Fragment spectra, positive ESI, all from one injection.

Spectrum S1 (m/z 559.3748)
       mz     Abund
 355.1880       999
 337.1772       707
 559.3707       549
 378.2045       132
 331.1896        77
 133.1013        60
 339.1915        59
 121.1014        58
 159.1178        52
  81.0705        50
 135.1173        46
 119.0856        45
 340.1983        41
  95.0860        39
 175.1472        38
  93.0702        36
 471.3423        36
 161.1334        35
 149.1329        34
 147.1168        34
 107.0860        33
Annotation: Tentative formulas, best first: C32H51N2O6+ (93% of fragment height). If C32H51N2O6+: fragments: 355.1880 C17H27N2O6+, 339.1915 C17H27N2O5+, 337.1772 C17H25N2O5+, 331.1896 C20H27O4+, 159.1178 C12H15+, 135.1173 C10H15+, 133.1013 C10H13+, 121.1014 C9H13+, 119.0856 C9H11+, 81.0705 C6H9+. Eluted at 8.4 min.

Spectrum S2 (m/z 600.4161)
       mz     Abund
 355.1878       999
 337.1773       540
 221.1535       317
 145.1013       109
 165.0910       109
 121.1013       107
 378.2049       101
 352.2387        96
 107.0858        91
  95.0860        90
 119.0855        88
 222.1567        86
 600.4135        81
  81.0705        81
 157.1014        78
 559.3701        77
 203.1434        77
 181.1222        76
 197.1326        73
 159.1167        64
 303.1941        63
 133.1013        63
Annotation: By mass alone: 159.1167 C12H15+, 157.1014 C12H13+, 145.1013 C11H13+, 133.1013 C10H13+, 121.1013 C9H13+, 119.0855 C9H11+, 107.0858 C8H11+, 95.0860 C7H11+, 81.0705 C6H9+. Eluted at 8.4 min.

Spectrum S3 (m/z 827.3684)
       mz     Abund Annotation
 827.3651       999 C38H60NaO18+ precursor
 455.1863       174
 191.0323       164 C8H8NaO4+
 437.1792       160 C20H30NaO9+
 109.1014        79  C8H13+
 413.1804        77
 251.0527        60 C10H12NaO6+
 509.3599        44 C31H50NaO4+
 514.5165        41
 364.9104        38
 373.4155        38
  79.0678        34
 109.0284        33 C6H5O2+
  92.9415        32
  95.8584        30
  65.0007        30 C2H2NaO+
Annotation: Ion C38H60NaO18+, likely [M+Na]+ of C38H60O18; structure open. Eluted at 8.5 min.

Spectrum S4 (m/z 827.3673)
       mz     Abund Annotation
 827.3671       999 C38H60NaO18+ precursor
 191.0316       156 C8H8NaO4+
 455.1890       133 C20H32NaO10+
 437.1784       117 C20H30NaO9+
 413.1784        70 C18H30NaO9+
 251.0523        58 C10H12NaO6+
 395.1672        39 C18H28NaO8+
 169.0497        32 C8H9O4+
 109.0285        29 C6H5O2+
 109.1014        27  C8H13+
 293.0636        22 C12H14NaO7+
 683.2512        17 C30H44NaO16+
 767.3484        11 C36H56NaO16+ (loss of C2H4O2)
 377.1578         9 C18H26NaO7+
 127.0393         9 C6H7O3+
 335.1465         8 C16H24NaO6+
 209.1152         7 C10H18NaO3+
 685.5065         6
 209.0412         6
 184.0736         6
 161.1321         6
 311.0766         6
Annotation: Ion C38H60NaO18+, likely [M+Na]+ of C38H60O18; structure open. Eluted at 8.5 min.

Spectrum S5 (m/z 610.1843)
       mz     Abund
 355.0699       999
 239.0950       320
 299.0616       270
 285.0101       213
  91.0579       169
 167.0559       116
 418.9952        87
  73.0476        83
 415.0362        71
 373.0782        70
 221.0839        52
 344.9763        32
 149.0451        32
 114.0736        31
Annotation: Reads as siloxane background ion. Eluted at 8.4 min.

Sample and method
Source given for the study: Viridiplantae
MS platform: Orbitrap Fusion
Sample: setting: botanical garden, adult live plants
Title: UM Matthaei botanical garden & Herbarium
